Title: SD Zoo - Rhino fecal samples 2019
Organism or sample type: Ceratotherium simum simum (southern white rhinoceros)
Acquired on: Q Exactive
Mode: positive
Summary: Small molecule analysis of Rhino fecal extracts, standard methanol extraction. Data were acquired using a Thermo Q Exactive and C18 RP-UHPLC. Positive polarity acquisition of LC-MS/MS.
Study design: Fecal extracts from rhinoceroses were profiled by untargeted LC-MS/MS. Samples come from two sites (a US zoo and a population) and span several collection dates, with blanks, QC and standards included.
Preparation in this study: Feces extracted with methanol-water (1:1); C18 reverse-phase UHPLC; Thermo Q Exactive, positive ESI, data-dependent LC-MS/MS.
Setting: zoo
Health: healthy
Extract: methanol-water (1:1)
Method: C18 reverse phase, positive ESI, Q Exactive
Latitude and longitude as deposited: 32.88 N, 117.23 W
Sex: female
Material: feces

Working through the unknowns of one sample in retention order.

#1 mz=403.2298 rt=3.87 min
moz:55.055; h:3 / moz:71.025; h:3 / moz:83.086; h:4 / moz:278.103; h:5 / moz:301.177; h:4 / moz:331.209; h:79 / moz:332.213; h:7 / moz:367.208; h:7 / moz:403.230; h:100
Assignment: C18H36NaO8+; most likely C18H36O8 as [M+Na]+. No structure assigned. This scan alone may not settle the call. (p = 0.90).
Candidates for C18H36O8 [M+Na]+, with the chance of each: CCC(C)COCCOCCOCCOCCOCCOCCC(=O)O 27% | CCCCCOCCOCCOCCOCCOCCOCCC(=O)O 24% | none of these 49%
Peaks: m/z 83.086 C6H11+ | m/z 331.209 C15H32NaO6+ | m/z 403.230 C18H36NaO8+ precursor

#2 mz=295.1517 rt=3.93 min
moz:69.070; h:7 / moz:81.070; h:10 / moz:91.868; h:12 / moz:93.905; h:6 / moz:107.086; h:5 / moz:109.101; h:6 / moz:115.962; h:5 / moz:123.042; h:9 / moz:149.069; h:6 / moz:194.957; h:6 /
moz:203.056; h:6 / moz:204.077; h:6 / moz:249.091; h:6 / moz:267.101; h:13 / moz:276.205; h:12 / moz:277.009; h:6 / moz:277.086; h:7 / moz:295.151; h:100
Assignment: Best ion formula, uncertain: C14H24NaO5+. This scan alone may not settle the call.

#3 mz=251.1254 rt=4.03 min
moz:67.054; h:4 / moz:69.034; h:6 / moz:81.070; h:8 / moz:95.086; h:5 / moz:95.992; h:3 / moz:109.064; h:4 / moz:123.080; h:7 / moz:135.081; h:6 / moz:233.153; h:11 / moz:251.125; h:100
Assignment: Best ion formula, uncertain: C12H20NaO4+. This scan alone may not settle the call. (p = 0.69).
Peaks: m/z 67.054 C5H7+ | m/z 69.034 C4H5O+ | m/z 81.070 C6H9+ | m/z 95.086 C7H11+ | m/z 109.064 C7H9O+ | m/z 123.080 C8H11O+ | m/z 135.081 C9H11O+ | m/z 251.125 C12H20NaO4+ precursor

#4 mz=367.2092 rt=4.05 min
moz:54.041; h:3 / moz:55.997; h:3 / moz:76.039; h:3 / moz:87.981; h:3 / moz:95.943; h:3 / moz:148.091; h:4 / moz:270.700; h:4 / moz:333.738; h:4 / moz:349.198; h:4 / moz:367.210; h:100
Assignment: Best ion formula, uncertain: C18H32NaO6+. This scan alone may not settle the call.

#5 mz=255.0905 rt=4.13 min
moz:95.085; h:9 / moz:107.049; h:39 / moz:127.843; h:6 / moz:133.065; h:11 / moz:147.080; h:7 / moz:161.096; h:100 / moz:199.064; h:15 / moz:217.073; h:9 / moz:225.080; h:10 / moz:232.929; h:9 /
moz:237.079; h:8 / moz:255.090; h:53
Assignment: Mass differences fit CH2O to 225.080. Low-mass fragments fit 107.049 C7H7O+, 95.085 C7H11+.

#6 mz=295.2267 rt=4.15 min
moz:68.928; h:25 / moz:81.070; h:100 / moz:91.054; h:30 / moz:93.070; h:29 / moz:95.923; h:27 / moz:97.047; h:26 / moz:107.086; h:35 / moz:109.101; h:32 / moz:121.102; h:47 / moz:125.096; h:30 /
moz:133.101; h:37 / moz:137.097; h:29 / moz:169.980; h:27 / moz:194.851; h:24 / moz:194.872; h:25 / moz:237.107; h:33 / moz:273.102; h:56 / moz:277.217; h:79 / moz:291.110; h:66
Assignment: The ion is C18H31O3+. (p = 1.00).
Peaks: m/z 81.070 C6H9+ | m/z 91.054 C7H7+ | m/z 93.070 C7H9+ | m/z 107.086 C8H11+ | m/z 109.101 C8H13+ | m/z 121.102 C9H13+ | m/z 125.096 C8H13O+ | m/z 133.101 C10H13+ | m/z 277.217 C18H29O2+

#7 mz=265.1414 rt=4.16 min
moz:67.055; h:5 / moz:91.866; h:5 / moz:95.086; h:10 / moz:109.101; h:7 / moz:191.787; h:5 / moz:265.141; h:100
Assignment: Best ion formula, uncertain: C13H22NaO4+. This scan alone may not settle the call. (p = 0.71).
Candidates for C13H22O4 [M+Na]+, with the chance of each: methyl 2-acetyloxy-1-butylcyclopentane-1-carboxylate, CCCCC1(C(=O)OC)CCCC1OC(C)=O 9% | COC(=O)C1(CC(C)C)CCCC1OC(C)=O 3% | none of these 88%
Peaks: m/z 67.055 C5H7+ | m/z 95.086 C7H11+ | m/z 109.101 C8H13+ | m/z 265.141 C13H22NaO4+ precursor

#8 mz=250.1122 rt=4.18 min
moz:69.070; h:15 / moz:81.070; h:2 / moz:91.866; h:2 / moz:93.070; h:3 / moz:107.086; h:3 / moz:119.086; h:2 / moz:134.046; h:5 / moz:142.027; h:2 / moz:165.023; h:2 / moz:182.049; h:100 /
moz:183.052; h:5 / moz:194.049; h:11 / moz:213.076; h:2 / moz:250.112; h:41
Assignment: [M+H]+ of C11H15N5S; best candidate, uncertain: N-(3-methylbut-2-enyl)-2-methylsulfanyl-7H-purin-6-amine, CSc1nc(NCC=C(C)C)c2[nH]cnc2n1. (p = 0.62).
Candidates for C11H15N5S [M+H]+, with the chance of each: N-(3-methylbut-2-enyl)-2-methylsulfanyl-7H-purin-6-amine, CSc1nc(NCC=C(C)C)c2[nH]cnc2n1 62% | none of these 38%
Peaks: m/z 69.070 C5H9+ | m/z 134.046 C5H4N5+ | m/z 182.049 C6H8N5S+ | m/z 194.049 C7H8N5S+ | m/z 250.112 C11H16N5S+ precursor

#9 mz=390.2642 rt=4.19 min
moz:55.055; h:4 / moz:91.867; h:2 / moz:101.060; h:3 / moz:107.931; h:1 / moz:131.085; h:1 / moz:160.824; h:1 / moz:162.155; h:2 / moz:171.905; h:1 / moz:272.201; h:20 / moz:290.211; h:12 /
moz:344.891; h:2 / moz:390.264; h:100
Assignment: The ion is C23H36NO4+. This scan alone may not settle the call. (p = 0.96).
Peaks: m/z 55.055 C4H7+ | m/z 101.060 C5H9O2+ | m/z 131.085 C10H11+ | m/z 272.201 C18H26NO+ | m/z 290.211 C18H28NO2+ | m/z 390.264 C23H36NO4+ precursor

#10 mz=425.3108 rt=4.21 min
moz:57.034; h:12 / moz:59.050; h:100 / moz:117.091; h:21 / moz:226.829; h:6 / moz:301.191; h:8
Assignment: Likely PPG (7), CC(O)COC(C)COC(C)COC(C)COC(C)COC(C)COC(C)CO (C21H44O8, [M+H]+). (p = 0.81).
Candidates for C21H44O8 [M+H]+, with the chance of each: PPG (7), CC(O)COC(C)COC(C)COC(C)COC(C)COC(C)COC(C)CO 81% | CC(O)COCC(C)OCC(C)OCC(C)OCC(C)OCC(C)OCC(C)O 9% | none of these 10%
Peaks: m/z 57.034 C3H5O+ | m/z 59.050 C3H7O+ | m/z 117.091 C6H13O2+

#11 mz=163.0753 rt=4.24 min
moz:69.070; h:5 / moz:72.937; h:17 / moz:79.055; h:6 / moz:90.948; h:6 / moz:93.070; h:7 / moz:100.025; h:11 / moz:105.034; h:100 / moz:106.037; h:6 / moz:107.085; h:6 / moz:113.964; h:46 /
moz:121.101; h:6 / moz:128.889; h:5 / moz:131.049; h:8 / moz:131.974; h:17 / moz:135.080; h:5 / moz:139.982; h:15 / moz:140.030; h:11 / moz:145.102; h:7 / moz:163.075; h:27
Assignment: The ion is C10H11O2+.

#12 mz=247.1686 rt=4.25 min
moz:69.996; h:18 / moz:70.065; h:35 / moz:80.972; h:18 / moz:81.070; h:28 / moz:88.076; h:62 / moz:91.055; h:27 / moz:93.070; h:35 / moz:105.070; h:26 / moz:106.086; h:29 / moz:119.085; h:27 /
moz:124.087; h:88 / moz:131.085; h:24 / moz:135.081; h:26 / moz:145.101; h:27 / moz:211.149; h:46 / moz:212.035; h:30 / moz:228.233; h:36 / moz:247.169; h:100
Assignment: Possibly a dimer of the ion at 124.087. Mass differences fit 2 H2O to 211.149. Low-mass fragments fit 145.101 C11H13+, 135.081 C9H11O+, 131.085 C10H11+, 124.087 C6H10N3+, 119.085 C9H11+, 105.070 C8H9+, 93.070 C7H9+, 91.055 C7H7+, 81.070 C6H9+, 70.065 C4H8N+. Commonly read as 91.055 (benzyl or tropylium), 70.065 (proline immonium), though other structures fit.

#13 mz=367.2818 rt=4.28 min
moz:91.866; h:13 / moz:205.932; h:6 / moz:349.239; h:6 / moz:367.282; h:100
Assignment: Best ion formula, uncertain: C20H40NaO4+. This scan alone may not settle the call.

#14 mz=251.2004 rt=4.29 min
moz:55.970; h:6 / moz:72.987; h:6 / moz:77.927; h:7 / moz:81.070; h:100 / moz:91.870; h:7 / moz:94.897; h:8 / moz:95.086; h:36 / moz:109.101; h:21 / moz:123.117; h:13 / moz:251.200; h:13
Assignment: C16H27O2+; most likely C16H26O2 as [M+H]+. No structure assigned. (p = 0.70).
Peaks: m/z 81.070 C6H9+ | m/z 95.086 C7H11+ | m/z 109.101 C8H13+ | m/z 123.117 C9H15+ | m/z 251.200 C16H27O2+ precursor

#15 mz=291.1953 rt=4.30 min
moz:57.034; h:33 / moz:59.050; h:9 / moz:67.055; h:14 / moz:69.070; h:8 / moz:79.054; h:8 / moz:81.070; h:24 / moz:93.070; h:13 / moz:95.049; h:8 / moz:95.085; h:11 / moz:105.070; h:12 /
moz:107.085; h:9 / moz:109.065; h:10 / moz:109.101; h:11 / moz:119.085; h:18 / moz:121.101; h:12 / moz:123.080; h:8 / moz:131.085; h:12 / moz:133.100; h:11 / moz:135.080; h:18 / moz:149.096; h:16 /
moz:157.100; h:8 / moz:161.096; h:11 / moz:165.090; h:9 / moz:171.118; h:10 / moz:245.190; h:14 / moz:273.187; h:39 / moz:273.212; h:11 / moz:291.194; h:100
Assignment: The ion is C18H27O3+. (p = 1.00).
Peaks: m/z 57.034 C3H5O+ | m/z 59.050 C3H7O+ | m/z 67.055 C5H7+ | m/z 69.070 C5H9+ | m/z 79.054 C6H7+ | m/z 81.070 C6H9+ | m/z 93.070 C7H9+ | m/z 95.049 C6H7O+ | m/z 95.085 C7H11+ | m/z 105.070 C8H9+ | m/z 107.085 C8H11+ | m/z 109.065 C7H9O+ | m/z 109.101 C8H13+ | m/z 119.085 C9H11+ | m/z 121.101 C9H13+ | m/z 123.080 C8H11O+ | m/z 131.085 C10H11+ | m/z 133.100 C10H13+ | m/z 135.080 C9H11O+ | m/z 149.096 C10H13O+ | m/z 161.096 C11H13O+ | m/z 171.118 C13H15+ | m/z 245.190 C17H25O+ | m/z 291.194 C18H27O3+ precursor

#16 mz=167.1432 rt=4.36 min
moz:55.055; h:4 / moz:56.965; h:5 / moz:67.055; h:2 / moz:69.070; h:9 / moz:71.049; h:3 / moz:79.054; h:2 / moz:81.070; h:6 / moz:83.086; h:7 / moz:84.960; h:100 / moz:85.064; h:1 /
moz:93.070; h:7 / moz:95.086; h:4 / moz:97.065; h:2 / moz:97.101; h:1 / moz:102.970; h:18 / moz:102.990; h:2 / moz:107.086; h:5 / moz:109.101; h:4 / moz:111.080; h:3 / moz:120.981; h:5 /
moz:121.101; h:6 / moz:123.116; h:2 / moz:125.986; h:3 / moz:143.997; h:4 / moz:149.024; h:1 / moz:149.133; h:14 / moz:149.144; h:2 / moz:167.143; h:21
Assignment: The ion is C11H19O+. Some main peaks are unassigned, so the spectrum may be mixed.

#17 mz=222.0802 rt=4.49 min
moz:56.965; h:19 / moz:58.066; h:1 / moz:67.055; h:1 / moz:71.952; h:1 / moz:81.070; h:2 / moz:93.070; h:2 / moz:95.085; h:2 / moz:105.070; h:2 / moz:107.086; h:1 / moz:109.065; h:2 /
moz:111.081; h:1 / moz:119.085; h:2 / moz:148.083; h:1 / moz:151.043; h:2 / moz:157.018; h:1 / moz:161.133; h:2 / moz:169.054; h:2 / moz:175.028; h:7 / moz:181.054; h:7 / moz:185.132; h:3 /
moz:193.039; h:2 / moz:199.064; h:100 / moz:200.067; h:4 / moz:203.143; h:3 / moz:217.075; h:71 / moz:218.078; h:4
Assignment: Reads as calcium adduct ion (CaC10H16NO2+). (p = 0.53)

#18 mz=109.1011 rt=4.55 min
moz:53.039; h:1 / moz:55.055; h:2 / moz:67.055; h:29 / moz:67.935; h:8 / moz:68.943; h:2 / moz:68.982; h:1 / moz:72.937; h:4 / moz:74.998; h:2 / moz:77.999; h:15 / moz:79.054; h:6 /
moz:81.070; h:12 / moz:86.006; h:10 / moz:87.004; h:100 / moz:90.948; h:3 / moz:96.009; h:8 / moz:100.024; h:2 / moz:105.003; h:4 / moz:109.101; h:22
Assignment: The ion is C8H13+. This scan alone may not settle the call. Some main peaks are unassigned, so the spectrum may be mixed.

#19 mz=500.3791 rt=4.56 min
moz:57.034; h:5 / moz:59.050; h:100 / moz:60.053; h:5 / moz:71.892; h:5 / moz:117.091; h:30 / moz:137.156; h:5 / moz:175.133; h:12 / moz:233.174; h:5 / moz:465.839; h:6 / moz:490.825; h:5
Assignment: Likely PPG (8), CC(O)COC(C)COC(C)COC(C)COC(C)COC(C)COC(C)COC(C)CO (C24H50O9, [M+NH4]+). (p = 0.71).
Candidates for C24H50O9 [M+NH4]+, with the chance of each: PPG (8), CC(O)COC(C)COC(C)COC(C)COC(C)COC(C)COC(C)COC(C)CO 71% | CC(O)COC(C)COC(C)COC(C)COCC(C)OCC(C)OCC(C)OCC(C)O 6% | none of these 23%
Peaks: m/z 57.034 C3H5O+ | m/z 59.050 C3H7O+ | m/z 117.091 C6H13O2+ | m/z 175.133 C9H19O3+ | m/z 233.174 C12H25O4+
